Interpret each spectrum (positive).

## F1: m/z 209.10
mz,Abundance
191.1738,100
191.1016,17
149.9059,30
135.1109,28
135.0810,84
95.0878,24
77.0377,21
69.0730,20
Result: Likely inorganic or metal-containing ion. A better scan would help confirm this. Estimated probability 0.78. It comes off at 15.7 min.

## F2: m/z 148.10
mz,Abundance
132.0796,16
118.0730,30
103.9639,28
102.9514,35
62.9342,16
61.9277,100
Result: Likely inorganic or metal-containing ion. Estimated probability 0.80. It comes off at 15.6 min.

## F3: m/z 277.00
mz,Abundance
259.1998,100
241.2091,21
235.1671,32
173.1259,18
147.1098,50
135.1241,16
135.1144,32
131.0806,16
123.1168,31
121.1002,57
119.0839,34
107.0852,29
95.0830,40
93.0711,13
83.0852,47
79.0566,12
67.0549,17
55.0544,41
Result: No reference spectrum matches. No confident formula. Low-mass fragments fit 55.0544 C4H7+. It comes off at 15.7 min.

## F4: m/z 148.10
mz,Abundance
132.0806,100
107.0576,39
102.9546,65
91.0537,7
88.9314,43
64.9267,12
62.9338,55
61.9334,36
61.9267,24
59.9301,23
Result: Likely inorganic or metal-containing ion. A better scan would help confirm this. Estimated probability 0.78. It comes off at 15.7 min.

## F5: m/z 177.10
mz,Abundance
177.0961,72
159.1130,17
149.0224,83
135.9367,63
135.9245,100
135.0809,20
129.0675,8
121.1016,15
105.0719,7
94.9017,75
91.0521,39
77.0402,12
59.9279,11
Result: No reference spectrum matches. No confident formula. It comes off at 15.6 min.

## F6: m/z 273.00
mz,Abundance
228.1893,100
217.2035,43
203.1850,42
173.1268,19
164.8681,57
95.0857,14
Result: Likely inorganic or metal-containing ion. A better scan would help confirm this. Estimated probability 0.78. It comes off at 15.7 min.

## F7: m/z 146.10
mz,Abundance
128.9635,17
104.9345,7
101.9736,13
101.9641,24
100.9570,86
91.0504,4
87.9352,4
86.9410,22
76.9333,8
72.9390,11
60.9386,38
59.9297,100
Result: Likely inorganic or metal-containing ion. Estimated probability 0.80. It comes off at 15.7 min.

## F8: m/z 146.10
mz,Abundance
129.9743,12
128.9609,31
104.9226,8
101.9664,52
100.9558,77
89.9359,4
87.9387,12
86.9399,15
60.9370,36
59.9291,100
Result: Likely inorganic or metal-containing ion. Estimated probability 0.80. It comes off at 15.6 min.

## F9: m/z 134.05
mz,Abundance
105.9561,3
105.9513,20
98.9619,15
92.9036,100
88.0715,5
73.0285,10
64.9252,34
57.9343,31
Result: Likely inorganic or metal-containing ion. Estimated probability 0.80. It comes off at 15.7 min.

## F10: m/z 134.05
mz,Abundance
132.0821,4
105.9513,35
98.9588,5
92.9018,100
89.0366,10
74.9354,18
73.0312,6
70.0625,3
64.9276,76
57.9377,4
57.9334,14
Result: Likely inorganic or metal-containing ion. Estimated probability 0.80. It comes off at 15.6 min.

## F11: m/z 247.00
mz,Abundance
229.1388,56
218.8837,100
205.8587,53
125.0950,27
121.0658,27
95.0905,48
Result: Likely inorganic or metal-containing ion. A better scan would help confirm this. Estimated probability 0.78. It comes off at 15.7 min.

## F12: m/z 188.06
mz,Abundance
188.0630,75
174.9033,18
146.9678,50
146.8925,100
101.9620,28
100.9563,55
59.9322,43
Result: Likely inorganic or metal-containing ion. A better scan would help confirm this. Estimated probability 0.78. It comes off at 15.7 min.

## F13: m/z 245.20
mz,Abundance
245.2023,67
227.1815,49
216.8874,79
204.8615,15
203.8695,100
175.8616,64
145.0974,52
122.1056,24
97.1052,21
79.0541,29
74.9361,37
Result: Likely inorganic or metal-containing ion. Estimated probability 0.80. It comes off at 15.7 min.

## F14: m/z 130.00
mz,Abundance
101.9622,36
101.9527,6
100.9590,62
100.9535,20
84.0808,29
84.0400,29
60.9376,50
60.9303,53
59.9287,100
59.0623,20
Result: Likely inorganic or metal-containing ion. Estimated probability 0.80. It comes off at 15.7 min.

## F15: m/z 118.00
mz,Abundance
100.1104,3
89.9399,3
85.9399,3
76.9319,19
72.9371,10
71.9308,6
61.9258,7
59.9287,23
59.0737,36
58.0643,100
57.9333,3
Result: Likely inorganic or metal-containing ion. A better scan would help confirm this. Estimated probability 0.78. It comes off at 15.7 min.

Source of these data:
Source: Mus musculus
Mass spectrometer: ABI Sciex 5600 TripleTOF
Study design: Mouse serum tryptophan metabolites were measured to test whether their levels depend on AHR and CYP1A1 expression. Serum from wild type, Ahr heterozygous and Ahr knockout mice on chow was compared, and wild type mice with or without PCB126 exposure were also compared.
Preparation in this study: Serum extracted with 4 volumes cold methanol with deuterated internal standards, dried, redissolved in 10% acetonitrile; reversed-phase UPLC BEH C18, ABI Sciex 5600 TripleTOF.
Treatment: none (chow diet)
Genotype: Ahr heterozygous (Ahr+/-)
Material: serum
Title: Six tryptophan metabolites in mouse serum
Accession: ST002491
